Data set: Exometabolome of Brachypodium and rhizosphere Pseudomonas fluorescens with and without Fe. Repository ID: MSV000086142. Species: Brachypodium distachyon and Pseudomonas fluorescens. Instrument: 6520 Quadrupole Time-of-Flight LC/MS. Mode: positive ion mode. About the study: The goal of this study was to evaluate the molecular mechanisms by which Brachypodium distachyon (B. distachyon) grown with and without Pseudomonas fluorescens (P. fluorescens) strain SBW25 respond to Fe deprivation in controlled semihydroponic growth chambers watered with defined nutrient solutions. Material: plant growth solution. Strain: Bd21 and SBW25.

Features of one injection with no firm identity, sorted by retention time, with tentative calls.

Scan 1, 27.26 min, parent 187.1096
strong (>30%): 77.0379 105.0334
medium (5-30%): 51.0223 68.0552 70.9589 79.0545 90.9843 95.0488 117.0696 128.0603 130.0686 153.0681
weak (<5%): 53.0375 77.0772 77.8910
Tentative composition C13H15O+.
Structure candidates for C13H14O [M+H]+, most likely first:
- cyclohexen-1-yl(phenyl)methanone, O=C(C1=CCCCC1)c1ccccc1, p=10%
- (2-methylcyclopenten-1-yl)-phenylmethanone, CC1=C(C(=O)c2ccccc2)CCC1, p=3%
- not listed, p=87%
Peak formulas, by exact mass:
- 153.0681: C12H9+ loss of CH6O
- 128.0603: C10H8+•
- 117.0696: C9H9+ loss of C4H6O
- 105.0334: C7H5O+ loss of C6H10
- 95.0488: C6H7O+ loss of C7H8
- 79.0545: C6H7+
- 77.0379: C6H5+
- 53.0375: C4H5+
- 51.0223: C4H3+

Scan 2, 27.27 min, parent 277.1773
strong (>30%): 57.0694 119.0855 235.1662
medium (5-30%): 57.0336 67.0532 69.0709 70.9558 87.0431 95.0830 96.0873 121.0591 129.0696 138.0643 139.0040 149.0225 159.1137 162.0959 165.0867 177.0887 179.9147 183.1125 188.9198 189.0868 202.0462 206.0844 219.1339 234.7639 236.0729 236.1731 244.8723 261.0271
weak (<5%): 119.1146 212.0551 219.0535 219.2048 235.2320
Ion C17H25O3+, likely [M+H]+ of C17H24O3; structure open. Much of the strong signal is not assigned to this ion.

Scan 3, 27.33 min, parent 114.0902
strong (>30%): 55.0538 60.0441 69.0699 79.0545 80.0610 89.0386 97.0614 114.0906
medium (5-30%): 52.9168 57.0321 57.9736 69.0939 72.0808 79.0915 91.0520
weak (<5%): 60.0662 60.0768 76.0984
Ion C6H12NO+, likely [M+H]+ of C6H11NO; structure open.
Structure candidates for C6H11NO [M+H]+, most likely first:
- 4-methylpent-3-enamide, CC(C)=CCC(N)=O, p=17%
- Caprolactam, OC1=NCCCCC1, p=17%
- 3-methylpent-4-enamide, C=CC(C)CC(N)=O, p=6%
- not listed, p=60%
Peak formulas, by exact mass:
- 114.0906: C6H12NO+ (precursor)
- 79.0545: C6H7+ loss of H2O + NH3
- 72.0808: C4H10N+ loss of C2H2O
- 69.0699: C5H9+ loss of CH3NO
- 60.0441: C2H6NO+ loss of C4H6
- 57.0321: C3H5O+ loss of C3H7N
- 55.0538: C4H7+ loss of C2H5NO

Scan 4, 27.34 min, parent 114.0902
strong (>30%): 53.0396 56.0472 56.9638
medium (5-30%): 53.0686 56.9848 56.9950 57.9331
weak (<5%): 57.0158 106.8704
The ion is C6H12NO+. Much of the strong signal is not assigned to this ion.

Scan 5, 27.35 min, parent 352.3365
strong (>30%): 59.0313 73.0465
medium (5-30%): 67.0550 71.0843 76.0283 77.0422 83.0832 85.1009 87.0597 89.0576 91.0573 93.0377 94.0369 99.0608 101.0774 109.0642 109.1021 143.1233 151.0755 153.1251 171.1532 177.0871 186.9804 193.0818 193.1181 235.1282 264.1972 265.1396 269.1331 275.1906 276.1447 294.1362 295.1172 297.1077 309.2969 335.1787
Low-mass fragments fit 109.0642 C7H9O+, 85.1009 C6H13+, 71.0843 C5H11+.

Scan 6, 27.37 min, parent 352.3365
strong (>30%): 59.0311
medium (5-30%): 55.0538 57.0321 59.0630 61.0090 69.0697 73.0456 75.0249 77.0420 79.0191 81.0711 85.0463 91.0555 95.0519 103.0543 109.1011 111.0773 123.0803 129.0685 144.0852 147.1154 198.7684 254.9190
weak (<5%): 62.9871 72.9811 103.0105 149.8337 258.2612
Low-mass fragments fit 147.1154 C11H15+, 129.0685 C10H9+, 123.0803 C8H11O+, 109.1011 C8H13+, 103.0543 C8H7+, 69.0697 C5H9+, 57.0321 C3H5O+, 55.0538 C4H7+.

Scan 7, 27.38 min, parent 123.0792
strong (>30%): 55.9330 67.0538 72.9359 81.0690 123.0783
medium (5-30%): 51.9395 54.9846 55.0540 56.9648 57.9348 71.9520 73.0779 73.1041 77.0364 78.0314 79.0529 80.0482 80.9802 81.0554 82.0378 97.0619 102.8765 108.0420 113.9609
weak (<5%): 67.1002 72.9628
Tentative composition C8H11O+. Much of the strong signal is not assigned to this ion.

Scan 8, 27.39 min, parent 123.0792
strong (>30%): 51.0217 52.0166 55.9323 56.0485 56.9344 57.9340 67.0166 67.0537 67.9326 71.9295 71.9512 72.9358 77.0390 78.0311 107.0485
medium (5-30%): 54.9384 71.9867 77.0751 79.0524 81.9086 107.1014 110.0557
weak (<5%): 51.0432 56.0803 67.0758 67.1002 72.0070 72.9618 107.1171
Ion C8H11O+, likely [M+H]+ of C8H10O; structure open. Much of the strong signal is not assigned to this ion.

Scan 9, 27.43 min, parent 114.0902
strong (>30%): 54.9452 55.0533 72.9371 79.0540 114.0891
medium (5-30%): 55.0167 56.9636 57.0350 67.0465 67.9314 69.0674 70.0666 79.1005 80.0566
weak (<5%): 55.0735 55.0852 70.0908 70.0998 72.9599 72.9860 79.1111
The ion is C6H12NO+.

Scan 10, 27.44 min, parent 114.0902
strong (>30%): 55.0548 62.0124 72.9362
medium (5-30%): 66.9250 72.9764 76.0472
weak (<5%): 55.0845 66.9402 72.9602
Tentative composition C6H12NO+. Much of the strong signal is not assigned to this ion.

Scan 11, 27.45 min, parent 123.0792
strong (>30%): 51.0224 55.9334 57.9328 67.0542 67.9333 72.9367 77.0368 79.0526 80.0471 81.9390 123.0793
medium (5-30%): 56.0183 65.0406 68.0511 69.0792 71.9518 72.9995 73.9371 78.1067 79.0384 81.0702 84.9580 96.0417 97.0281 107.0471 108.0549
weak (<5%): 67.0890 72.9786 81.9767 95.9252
Ion C8H11O+, likely [M+H]+ of C8H10O; structure open. Much of the strong signal is not assigned to this ion.

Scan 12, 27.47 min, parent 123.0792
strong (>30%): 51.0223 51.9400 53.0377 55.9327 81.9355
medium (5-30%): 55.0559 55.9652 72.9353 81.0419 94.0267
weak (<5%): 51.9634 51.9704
The ion is C8H11O+. This scan alone may not settle the call. Much of the strong signal is not assigned to this ion.

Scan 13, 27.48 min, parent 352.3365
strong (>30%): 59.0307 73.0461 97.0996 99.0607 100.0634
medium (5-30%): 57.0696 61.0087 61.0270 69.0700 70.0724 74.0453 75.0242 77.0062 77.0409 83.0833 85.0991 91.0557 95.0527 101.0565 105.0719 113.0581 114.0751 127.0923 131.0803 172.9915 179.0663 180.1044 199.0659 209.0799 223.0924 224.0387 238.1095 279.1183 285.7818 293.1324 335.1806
Low-mass fragments fit 131.0803 C5H11N2O2+, 97.0996 C7H13+, 69.0700 C5H9+, 61.0270 C2H5O2+, 57.0696 C4H9+.

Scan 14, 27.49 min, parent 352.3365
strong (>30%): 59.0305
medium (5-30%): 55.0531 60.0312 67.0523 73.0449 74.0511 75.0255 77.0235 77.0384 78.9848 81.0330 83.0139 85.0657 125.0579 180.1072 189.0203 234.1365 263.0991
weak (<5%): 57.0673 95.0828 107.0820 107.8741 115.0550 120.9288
Low-mass fragments fit 77.0384 C6H5+, 77.0235 C2H5O3+, 55.0531 C4H7+.

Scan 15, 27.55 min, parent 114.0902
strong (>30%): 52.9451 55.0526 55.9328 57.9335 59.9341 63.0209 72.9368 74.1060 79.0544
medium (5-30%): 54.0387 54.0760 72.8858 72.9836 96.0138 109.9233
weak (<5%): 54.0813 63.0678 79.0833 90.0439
The ion is C6H12NO+. Much of the strong signal is not assigned to this ion.

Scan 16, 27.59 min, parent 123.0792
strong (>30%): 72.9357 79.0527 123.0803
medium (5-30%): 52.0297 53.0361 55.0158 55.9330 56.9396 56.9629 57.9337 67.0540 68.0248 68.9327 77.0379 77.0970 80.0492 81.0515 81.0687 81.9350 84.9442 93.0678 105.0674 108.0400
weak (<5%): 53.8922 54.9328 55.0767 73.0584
Ion C8H11O+, likely [M+H]+ of C8H10O; structure open.
